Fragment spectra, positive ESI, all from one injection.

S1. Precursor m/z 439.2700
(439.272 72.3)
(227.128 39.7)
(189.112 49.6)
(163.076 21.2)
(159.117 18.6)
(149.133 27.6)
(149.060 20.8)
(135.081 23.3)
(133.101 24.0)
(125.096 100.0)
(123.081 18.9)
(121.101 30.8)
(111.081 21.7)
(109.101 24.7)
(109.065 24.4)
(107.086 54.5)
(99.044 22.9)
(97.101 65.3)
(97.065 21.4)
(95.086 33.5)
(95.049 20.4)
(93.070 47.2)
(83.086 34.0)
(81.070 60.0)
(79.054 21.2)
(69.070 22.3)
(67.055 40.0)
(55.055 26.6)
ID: Ion formula probably C24H39O7+. Estimated probability 0.74. tR 204 s.

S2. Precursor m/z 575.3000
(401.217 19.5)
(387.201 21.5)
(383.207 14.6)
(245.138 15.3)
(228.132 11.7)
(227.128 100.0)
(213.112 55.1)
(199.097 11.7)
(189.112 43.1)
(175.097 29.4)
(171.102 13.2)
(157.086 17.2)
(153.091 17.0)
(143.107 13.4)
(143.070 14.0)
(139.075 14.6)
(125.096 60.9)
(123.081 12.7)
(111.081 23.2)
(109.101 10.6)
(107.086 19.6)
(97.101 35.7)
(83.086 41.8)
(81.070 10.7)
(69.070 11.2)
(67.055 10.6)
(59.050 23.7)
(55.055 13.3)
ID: Fragments with one fitting formula: 171.102 C9H15O3+, 157.086 C8H13O3+, 107.086 C8H11+, 97.101 C7H13+, 83.086 C6H11+, 69.070 C5H9+, 59.050 C3H7O+, 55.055 C4H7+. No confident formula. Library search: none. tR 205 s.

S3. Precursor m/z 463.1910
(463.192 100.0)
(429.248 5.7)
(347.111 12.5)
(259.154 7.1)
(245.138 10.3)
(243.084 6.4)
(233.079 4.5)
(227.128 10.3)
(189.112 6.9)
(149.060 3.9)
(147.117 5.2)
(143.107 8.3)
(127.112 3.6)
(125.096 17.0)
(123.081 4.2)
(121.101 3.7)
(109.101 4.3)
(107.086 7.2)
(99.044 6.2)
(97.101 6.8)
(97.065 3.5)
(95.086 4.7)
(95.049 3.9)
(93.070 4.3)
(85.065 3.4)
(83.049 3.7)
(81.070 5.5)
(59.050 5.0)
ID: Ion formula probably C22H32NaO9+. A better scan would help confirm this. Estimated probability 0.74. tR 205 s.

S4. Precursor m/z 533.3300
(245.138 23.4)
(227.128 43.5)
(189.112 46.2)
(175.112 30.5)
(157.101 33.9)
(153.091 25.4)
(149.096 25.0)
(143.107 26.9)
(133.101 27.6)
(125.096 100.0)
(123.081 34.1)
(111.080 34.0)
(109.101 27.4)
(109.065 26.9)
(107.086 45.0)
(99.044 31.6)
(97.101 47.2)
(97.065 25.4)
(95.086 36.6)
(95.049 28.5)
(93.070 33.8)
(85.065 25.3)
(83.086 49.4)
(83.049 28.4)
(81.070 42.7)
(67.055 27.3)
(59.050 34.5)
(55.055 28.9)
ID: Ion formula probably C27H49O10+. tR 205 s.

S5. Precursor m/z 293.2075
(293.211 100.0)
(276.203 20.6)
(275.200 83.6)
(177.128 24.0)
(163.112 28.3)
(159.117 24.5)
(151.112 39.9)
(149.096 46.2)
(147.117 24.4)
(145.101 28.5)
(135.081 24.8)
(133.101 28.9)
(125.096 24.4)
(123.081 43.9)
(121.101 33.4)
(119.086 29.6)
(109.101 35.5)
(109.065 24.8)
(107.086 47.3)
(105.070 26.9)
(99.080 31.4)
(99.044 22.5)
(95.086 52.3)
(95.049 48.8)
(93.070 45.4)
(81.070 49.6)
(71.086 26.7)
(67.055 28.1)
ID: Fragments with one fitting formula: 109.101 C8H13+, 95.086 C7H11+, 93.070 C7H9+, 81.070 C6H9+, 71.086 C5H11+, 67.055 C5H7+. No confident formula. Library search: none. tR 205 s.

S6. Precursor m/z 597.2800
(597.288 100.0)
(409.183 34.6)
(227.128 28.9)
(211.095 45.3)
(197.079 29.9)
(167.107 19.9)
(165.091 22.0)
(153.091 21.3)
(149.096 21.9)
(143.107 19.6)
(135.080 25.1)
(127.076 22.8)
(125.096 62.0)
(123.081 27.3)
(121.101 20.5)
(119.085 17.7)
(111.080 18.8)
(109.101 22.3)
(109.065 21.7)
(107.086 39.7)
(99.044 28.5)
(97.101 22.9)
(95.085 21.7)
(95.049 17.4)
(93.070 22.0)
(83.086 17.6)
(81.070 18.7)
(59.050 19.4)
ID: Fragments with one fitting formula: 143.107 C8H15O2+, 127.076 C7H11O2+, 109.101 C8H13+, 107.086 C8H11+, 97.101 C7H13+, 95.085 C7H11+, 93.070 C7H9+, 59.050 C3H7O+. No confident formula. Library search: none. tR 206 s.

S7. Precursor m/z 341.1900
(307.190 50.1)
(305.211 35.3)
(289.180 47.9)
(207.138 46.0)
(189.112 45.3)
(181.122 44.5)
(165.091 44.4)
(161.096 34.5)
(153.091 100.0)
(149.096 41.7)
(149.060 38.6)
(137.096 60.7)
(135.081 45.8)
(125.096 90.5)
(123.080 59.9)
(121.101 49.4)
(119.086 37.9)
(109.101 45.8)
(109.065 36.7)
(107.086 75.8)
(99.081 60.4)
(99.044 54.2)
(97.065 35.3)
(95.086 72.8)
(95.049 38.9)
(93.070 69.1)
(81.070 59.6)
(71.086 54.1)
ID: Fragments with one fitting formula: 119.086 C9H11+, 109.101 C8H13+, 107.086 C8H11+, 95.086 C7H11+, 95.049 C6H7O+, 93.070 C7H9+, 81.070 C6H9+, 71.086 C5H11+. No confident formula. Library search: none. tR 206 s.

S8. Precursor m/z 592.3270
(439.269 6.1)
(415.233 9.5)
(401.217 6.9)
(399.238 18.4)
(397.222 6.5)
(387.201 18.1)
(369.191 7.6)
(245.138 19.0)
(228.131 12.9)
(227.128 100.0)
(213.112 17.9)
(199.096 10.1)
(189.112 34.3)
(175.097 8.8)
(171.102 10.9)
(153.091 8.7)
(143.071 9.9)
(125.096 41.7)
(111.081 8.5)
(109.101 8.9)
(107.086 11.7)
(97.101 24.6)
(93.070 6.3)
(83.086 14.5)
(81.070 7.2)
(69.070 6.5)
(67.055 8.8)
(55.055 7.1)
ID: Fragments with one fitting formula: 143.071 C7H11O3+, 109.101 C8H13+, 107.086 C8H11+, 97.101 C7H13+, 83.086 C6H11+, 81.070 C6H9+, 67.055 C5H7+, 55.055 C4H7+. No confident formula. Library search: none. tR 206 s.

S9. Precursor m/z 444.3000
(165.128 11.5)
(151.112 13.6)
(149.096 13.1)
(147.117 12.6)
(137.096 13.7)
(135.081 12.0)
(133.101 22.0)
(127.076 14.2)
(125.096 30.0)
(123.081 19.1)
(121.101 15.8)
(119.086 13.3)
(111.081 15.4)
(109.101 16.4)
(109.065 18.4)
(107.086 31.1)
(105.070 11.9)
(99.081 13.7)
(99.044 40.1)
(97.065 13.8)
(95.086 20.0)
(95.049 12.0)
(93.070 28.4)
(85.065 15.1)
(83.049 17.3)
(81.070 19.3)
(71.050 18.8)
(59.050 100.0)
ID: Fragments with one fitting formula: 133.101 C10H13+, 107.086 C8H11+, 95.086 C7H11+, 93.070 C7H9+, 83.049 C5H7O+, 81.070 C6H9+, 71.050 C4H7O+, 59.050 C3H7O+. No confident formula. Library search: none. tR 206 s.

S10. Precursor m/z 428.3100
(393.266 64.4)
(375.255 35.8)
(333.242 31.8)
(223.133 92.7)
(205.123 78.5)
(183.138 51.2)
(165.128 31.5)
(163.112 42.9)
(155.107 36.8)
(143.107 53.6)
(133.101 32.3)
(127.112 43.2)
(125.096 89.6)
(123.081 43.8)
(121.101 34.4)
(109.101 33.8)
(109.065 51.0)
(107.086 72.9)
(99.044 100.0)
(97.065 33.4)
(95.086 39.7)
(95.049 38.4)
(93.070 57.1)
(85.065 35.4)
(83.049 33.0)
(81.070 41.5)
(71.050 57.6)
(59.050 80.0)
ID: Fragments with one fitting formula: 109.101 C8H13+, 107.086 C8H11+, 95.086 C7H11+, 93.070 C7H9+, 83.049 C5H7O+, 81.070 C6H9+, 71.050 C4H7O+, 59.050 C3H7O+. No confident formula. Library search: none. tR 207 s.

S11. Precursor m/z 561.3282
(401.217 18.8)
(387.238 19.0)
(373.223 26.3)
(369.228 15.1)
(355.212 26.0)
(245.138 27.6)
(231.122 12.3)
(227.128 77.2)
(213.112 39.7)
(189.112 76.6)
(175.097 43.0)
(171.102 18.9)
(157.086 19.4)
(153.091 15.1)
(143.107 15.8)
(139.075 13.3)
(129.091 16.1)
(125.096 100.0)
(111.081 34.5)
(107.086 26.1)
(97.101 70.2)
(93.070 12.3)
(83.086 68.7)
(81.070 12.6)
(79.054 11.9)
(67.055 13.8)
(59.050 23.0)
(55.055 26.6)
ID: Peaks explained: 227.128 C12H19O4+, 189.112 C9H17O4+, 97.101 C7H13+. Ion formula probably C28H49O11+. tR 207 s.

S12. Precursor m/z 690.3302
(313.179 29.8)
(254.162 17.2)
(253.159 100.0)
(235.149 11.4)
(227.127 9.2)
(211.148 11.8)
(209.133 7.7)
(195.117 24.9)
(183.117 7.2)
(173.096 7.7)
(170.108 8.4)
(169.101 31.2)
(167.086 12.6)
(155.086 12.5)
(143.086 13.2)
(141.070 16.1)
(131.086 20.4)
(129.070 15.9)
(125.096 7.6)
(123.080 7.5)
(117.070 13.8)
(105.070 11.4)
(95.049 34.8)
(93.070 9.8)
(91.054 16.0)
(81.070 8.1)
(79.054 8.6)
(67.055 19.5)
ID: Assigned ions: 253.159 C18H21O+, 95.049 C6H7O+. C32H52NO15+; most likely C32H48O15 as [M+NH4]+. No structure assigned. Estimated probability 0.82. tR 207 s.

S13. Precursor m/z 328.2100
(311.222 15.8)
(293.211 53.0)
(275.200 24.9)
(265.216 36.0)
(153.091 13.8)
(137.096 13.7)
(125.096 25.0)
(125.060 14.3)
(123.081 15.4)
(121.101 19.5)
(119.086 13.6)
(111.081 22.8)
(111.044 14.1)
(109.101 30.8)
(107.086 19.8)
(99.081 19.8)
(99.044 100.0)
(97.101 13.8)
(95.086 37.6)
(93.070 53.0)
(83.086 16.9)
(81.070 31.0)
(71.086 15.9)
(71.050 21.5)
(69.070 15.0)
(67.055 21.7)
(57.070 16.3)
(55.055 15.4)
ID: Ion formula probably C17H30NO5+. A better scan would help confirm this. Estimated probability 0.80. tR 208 s.

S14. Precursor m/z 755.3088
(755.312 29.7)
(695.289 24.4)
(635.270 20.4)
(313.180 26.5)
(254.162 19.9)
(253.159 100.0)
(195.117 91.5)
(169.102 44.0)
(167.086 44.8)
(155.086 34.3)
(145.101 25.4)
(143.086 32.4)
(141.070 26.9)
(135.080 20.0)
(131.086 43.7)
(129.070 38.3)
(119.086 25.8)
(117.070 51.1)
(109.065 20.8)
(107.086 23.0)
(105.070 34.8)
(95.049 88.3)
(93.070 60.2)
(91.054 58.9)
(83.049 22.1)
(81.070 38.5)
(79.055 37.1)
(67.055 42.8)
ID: Losses from the precursor: C2H4O2 to 695.289. Ion formula probably C34H52NaO17+. Another ion of the same compound would help confirm this. Estimated probability 0.73. tR 208 s.

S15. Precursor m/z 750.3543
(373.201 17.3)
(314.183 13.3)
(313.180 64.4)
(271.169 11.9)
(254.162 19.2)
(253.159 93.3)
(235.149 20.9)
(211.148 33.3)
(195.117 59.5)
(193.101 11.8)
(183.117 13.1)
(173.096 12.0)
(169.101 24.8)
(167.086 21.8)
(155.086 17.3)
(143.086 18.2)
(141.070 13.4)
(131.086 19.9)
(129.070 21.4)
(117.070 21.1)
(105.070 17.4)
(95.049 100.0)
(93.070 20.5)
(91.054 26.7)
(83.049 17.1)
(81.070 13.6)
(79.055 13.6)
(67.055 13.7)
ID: Assigned ions: 313.180 C20H25O3+, 253.159 C18H21O+, 211.148 C16H19+, 195.117 C15H15+, 95.049 C6H7O+, 91.054 C7H7+. C34H56NO17+; most likely C34H52O17 as [M+NH4]+. No structure assigned. Estimated probability 0.75. tR 209 s.

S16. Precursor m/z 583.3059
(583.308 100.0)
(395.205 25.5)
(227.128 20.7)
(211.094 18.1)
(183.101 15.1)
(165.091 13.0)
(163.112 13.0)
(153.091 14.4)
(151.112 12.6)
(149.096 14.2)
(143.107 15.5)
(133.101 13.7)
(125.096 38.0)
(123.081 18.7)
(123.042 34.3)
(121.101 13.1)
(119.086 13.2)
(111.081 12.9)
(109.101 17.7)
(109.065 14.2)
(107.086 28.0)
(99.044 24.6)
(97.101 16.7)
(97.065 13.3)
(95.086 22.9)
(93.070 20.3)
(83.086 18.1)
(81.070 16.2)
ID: Ion formula probably C28H48NaO11+. tR 209 s.

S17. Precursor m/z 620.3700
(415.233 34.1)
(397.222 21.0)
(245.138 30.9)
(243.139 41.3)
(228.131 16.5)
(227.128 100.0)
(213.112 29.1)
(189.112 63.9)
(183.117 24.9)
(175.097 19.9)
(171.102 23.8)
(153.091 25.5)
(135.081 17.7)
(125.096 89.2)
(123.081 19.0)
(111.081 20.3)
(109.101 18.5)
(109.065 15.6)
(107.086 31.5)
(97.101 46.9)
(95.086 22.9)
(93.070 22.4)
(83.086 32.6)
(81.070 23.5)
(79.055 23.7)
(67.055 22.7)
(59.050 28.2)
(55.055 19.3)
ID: Fragments with one fitting formula: 171.102 C9H15O3+, 107.086 C8H11+, 97.101 C7H13+, 95.086 C7H11+, 83.086 C6H11+, 81.070 C6H9+, 79.055 C6H7+, 59.050 C3H7O+. No confident formula. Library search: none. tR 209 s.

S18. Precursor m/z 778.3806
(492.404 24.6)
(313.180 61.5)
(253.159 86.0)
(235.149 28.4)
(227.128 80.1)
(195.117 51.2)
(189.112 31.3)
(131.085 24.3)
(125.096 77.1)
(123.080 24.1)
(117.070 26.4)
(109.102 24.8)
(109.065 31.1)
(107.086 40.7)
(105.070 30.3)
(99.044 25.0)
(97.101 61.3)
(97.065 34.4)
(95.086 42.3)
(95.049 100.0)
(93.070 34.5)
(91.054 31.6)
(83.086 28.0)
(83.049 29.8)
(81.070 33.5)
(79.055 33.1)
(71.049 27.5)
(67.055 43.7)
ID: Fragments with one fitting formula: 107.086 C8H11+, 97.101 C7H13+, 97.065 C6H9O+, 95.086 C7H11+, 93.070 C7H9+, 81.070 C6H9+, 79.055 C6H7+, 67.055 C5H7+. No confident formula. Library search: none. tR 210 s.

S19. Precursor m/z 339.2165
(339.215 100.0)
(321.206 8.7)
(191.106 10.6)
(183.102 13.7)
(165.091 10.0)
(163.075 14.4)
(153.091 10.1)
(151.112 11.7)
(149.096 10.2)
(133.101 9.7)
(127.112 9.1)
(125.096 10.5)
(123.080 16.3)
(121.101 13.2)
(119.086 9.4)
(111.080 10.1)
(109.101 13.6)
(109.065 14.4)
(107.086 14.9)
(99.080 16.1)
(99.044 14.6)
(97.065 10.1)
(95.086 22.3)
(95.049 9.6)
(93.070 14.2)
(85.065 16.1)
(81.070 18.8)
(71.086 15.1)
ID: Losses from the precursor: H2O to 321.206. Composition C19H31O5+; not identified further. A better scan would help confirm this. Estimated probability 0.98. tR 210 s.

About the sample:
Species: Homo sapiens
MS platform: Q Exactive
Study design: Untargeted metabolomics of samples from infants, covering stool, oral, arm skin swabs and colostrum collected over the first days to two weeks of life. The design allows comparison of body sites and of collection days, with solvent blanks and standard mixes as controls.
Time: day 7
Material: oral cavity swab
Method: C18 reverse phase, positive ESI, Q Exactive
Extract: ethanol-water (9:1)
